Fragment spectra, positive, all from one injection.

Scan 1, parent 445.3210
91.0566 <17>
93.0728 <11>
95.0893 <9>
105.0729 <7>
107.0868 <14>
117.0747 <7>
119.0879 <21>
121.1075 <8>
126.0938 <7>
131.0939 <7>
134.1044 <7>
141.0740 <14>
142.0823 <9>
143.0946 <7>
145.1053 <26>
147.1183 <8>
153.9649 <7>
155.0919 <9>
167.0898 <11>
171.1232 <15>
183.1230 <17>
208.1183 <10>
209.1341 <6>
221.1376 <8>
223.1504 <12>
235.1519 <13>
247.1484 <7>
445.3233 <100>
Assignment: Low-mass fragments fit 147.1183 C11H15+, 107.0868 C8H11+. tR 5.2 min.

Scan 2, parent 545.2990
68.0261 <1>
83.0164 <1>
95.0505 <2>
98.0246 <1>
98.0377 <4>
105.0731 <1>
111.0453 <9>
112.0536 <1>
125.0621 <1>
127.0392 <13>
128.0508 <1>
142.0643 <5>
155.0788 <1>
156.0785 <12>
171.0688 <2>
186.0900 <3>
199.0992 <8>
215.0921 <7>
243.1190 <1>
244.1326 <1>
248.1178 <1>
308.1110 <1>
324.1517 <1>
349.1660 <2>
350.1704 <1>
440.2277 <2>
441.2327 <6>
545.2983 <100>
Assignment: Low-mass fragments fit 128.0508 C9H6N+, 111.0453 C6H7O2+, 98.0246 C4H4NO2+, 95.0505 C6H7O+. tR 6.0 min.

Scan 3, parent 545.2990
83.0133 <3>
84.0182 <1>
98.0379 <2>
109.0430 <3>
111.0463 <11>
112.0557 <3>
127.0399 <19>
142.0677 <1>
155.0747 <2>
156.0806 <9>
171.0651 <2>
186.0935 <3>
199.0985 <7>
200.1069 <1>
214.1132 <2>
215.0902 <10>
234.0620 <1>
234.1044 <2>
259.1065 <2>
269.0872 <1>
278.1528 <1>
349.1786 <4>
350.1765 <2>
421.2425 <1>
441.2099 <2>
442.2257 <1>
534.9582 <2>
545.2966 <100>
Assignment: Low-mass fragments fit 127.0399 C6H7O3+, 83.0133 C4H3O2+. tR 6.0 min.

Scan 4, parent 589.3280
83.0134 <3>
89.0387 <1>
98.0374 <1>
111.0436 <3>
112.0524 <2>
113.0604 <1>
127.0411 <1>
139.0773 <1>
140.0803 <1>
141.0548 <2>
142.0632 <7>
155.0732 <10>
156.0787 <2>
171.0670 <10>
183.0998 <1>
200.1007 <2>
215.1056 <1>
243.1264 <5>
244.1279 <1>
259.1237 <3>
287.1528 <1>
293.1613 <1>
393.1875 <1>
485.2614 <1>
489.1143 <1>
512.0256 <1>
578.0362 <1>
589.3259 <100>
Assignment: Low-mass fragments fit 113.0604 C6H9O2+, 89.0387 C7H5+, 83.0134 C4H3O2+. tR 6.0 min.

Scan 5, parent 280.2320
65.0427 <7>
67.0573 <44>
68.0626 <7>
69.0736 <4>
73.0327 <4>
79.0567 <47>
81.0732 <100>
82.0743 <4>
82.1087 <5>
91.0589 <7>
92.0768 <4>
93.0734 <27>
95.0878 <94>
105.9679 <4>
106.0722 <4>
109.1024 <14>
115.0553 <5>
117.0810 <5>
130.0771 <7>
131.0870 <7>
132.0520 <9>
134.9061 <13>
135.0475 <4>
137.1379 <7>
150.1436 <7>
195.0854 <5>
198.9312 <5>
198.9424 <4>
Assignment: Not annotated. tR 5.3 min.

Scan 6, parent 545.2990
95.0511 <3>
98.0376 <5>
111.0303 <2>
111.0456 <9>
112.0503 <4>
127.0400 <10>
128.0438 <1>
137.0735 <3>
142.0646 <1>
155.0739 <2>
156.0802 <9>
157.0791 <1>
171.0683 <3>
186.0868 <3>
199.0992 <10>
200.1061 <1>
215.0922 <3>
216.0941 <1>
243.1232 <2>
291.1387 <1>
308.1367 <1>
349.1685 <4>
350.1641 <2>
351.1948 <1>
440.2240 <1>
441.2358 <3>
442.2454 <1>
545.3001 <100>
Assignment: Low-mass fragments fit 127.0400 C6H7O3+, 111.0456 C6H7O2+. tR 6.1 min.

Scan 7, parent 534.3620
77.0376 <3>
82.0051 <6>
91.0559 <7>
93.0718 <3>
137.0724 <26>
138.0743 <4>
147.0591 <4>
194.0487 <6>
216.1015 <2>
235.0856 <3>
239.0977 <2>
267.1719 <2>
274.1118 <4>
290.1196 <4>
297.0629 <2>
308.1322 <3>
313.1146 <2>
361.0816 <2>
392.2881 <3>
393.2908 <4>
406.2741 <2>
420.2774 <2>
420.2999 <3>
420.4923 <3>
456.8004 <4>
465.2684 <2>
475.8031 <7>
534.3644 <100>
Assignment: Tentative composition C34H48NO4+. A better scan would help confirm this. tR 5.1 min.

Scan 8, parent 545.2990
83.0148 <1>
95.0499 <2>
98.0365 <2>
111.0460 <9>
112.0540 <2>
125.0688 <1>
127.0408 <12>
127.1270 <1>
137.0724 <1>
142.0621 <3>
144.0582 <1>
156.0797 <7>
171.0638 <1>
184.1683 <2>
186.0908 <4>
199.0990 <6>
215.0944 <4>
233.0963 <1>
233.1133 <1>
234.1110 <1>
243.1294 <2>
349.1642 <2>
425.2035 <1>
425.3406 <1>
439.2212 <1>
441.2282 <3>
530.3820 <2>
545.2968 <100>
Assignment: Low-mass fragments fit 142.0621 C5H8N3O2+, 137.0724 C7H9N2O+, 95.0499 C6H7O+. tR 6.2 min.

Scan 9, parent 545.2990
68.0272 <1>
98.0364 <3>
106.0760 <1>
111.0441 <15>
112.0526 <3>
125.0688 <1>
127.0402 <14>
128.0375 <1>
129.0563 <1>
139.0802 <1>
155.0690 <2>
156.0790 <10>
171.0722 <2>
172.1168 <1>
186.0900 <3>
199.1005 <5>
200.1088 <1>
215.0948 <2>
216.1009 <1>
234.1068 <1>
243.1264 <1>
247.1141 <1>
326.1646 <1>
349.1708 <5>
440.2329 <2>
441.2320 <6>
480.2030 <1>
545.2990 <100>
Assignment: Low-mass fragments fit 129.0563 C6H9O3+, 127.0402 C6H7O3+. tR 6.0 min.

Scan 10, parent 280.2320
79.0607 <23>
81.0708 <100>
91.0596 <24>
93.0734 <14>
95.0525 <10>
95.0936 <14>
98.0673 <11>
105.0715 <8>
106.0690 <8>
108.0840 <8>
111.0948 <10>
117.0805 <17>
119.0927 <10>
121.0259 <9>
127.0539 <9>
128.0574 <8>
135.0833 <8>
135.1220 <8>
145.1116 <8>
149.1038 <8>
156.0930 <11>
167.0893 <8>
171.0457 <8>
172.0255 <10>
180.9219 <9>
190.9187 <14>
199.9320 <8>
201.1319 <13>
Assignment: No annotation. tR 5.3 min.

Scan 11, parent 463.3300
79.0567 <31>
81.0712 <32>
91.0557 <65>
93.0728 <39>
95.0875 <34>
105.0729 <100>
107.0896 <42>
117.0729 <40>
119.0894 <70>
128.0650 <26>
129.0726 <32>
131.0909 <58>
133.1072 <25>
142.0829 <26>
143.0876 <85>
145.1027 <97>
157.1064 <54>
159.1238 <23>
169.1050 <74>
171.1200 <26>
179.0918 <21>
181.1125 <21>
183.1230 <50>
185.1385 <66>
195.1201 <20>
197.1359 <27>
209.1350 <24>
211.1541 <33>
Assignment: Low-mass fragments fit 145.1027 C11H13+, 81.0712 C6H9+. tR 6.2 min.

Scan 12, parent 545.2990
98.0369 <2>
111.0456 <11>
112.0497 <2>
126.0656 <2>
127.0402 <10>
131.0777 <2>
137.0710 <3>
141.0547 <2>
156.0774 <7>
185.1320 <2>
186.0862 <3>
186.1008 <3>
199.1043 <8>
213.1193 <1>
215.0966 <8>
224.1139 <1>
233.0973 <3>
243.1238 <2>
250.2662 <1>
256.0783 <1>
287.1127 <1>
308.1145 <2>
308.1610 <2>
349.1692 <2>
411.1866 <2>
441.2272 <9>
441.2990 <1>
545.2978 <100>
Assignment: Low-mass fragments fit 156.0774 C6H10N3O2+, 127.0402 C6H7O3+, 111.0456 C6H7O2+. tR 6.1 min.

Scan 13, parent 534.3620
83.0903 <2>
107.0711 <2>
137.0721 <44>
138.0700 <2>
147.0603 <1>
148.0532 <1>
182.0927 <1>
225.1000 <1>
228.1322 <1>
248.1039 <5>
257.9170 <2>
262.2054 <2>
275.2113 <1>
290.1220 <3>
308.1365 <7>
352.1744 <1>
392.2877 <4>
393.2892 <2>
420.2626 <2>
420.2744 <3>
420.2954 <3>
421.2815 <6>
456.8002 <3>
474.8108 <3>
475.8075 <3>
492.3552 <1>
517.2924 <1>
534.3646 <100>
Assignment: Tentative composition C34H48NO4+. A better scan would help confirm this. tR 5.1 min.

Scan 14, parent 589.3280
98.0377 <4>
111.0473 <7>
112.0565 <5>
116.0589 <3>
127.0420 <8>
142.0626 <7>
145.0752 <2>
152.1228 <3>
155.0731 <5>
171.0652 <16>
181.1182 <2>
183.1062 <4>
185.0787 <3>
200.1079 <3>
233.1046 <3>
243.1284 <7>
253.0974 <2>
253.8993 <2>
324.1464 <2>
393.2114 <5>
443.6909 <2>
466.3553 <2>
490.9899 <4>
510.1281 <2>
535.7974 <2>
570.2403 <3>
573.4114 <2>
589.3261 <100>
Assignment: Unassigned. tR 6.0 min.

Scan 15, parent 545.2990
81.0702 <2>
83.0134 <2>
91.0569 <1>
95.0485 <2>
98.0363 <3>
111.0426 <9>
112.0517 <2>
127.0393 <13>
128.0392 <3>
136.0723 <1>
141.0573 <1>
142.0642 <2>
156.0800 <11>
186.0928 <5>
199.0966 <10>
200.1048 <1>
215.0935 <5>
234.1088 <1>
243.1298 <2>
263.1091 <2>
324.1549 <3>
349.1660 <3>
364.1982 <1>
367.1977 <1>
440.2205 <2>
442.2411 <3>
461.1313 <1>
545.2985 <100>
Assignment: Low-mass fragments fit 83.0134 C4H3O2+, 81.0702 C6H9+. tR 6.0 min.

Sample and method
Sample origin: Bacillus velezensis and Gaeumannomyces graminis
MS platform: Xevo G2 Q-Tof
Preparation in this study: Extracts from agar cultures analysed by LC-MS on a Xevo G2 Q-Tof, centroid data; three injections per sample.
Setting: interaction zone
Treatment: co-culture with G. graminis
Study: Cocultivos B. velezensis contra patogenos B. glumae, G. graminis y R. solani
Tags: coculture
